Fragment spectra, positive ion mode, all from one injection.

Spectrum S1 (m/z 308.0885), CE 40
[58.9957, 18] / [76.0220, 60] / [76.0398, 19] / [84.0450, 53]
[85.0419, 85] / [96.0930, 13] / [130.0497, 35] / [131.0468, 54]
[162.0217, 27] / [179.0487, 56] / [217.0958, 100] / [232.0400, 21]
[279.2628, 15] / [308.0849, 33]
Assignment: Formula: undetermined. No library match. The spectrum may be mixed. RT = 847 s

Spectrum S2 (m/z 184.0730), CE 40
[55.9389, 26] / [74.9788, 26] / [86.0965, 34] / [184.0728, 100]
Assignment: Tentative composition C5H15NO4P+. RT = 940 s

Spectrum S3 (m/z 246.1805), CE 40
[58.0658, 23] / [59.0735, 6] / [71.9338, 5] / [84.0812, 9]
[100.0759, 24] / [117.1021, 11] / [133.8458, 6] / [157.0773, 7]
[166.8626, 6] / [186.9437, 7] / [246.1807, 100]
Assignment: Tentatively C[N+](C)(C)CC(=O)NCCCCC(N)C(=O)O (C11H24N3O3, [M]+). Likely class: Carboxylic acids and derivatives. Estimated probability 0.58. RT = 1090 s.
Ranked candidates for C11H24N3O3 [M]+: C[N+](C)(C)CC(=O)NCCCCC(N)C(=O)O: 0.58; C[N+](C)(C)CC(=O)NC(CCCCN)C(=O)O (in silico): 0.05; something else: 0.37
Peak formulas, by exact mass: m/z 58.0658 C3H8N+; m/z 84.0812 C5H10N+; m/z 100.0759 C5H10NO+; m/z 117.1021 C5H13N2O+; m/z 246.1807 C11H24N3O3+ (precursor)

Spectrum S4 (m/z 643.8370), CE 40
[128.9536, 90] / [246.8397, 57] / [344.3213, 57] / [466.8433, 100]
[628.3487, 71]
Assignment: Likely inorganic or metal-containing ion. Estimated probability 0.65. RT = 1490 s

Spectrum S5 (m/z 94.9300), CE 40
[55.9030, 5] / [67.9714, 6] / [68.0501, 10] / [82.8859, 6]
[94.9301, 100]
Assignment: Likely inorganic or metal-containing ion. Estimated probability 0.65. RT = 1533 s

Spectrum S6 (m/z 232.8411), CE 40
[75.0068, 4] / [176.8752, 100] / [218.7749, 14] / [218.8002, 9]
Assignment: Likely inorganic or metal-containing ion. Estimated probability 0.65. RT = 1545 s

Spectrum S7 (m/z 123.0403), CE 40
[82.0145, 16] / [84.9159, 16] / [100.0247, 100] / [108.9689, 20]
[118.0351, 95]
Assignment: Reads as magnesium adduct ion (MgC4H7N2O+). This scan alone may not settle the call. Estimated probability 0.88. RT = 1720 s

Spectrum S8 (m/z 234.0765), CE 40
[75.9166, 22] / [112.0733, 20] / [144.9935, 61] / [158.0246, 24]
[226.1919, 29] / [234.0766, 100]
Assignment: Tentative composition C7H17NNaO4S+. Likely class: Organic sulfonic acids and derivatives. Estimated probability 0.72. RT = 1780 s.
Ranked candidates for C7H17NO4S [M+Na]+: C[N+](C)(CCO)CCCS(=O)(=O)[O-]: 0.23; something else: 0.77
Peak formulas, by exact mass: m/z 112.0733 C4H11NNaO+; m/z 144.9935 C3H6NaO3S+ (loss of C4H11NO); m/z 158.0246 C4H9NNaO2S+ (loss of C3H8O2); m/z 234.0766 C7H17NNaO4S+ (precursor)

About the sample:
Instrument: Thermo Q Exactive Orbitrap
Study design: Cell culture medium (DMEM with 10% fetal bovine serum) was treated with or without hydrogen peroxide to find catabolic products of tryptophan. The metabolomes of treated and untreated medium were compared by untargeted LC-MS.
Run details: material: DMEM with 10% fetal bovine serum; run type: medium control; treatment: untreated; chromatography: HILIC; SeQuant ZIC-pHILIC 5um polymer, 150x2.1mm; group: NT
Title: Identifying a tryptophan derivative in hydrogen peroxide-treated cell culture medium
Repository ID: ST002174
